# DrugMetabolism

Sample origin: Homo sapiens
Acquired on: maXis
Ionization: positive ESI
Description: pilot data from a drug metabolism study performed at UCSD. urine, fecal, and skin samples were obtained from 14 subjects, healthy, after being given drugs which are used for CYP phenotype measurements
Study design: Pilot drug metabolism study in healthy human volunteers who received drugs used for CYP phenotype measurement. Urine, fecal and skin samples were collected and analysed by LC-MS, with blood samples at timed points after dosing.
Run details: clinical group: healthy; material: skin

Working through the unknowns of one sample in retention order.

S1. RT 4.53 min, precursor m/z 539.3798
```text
89.0543   0.07
133.0827   0.11
145.0836   0.04
177.1073   0.04
227.1990   1.00 "C14H27O2+"
228.2022   0.14
389.2889   0.09
536.9827   0.06
537.3195   0.05
539.3810   0.14 "C26H56N2O7P+ (precursor)"
```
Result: Tentative composition C26H56N2O7P+. Another ion of the same compound would help confirm this.

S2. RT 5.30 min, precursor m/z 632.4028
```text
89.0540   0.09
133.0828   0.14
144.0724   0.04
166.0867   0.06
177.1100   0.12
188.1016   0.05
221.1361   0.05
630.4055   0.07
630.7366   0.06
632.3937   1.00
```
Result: Tentative composition C32H58NO11+.

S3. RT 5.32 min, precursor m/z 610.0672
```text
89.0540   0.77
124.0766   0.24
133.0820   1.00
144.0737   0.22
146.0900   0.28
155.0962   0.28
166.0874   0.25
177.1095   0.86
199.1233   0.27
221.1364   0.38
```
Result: Low-mass fragments fit 146.0900 C5H12N3O2+, 124.0766 C7H10NO+.
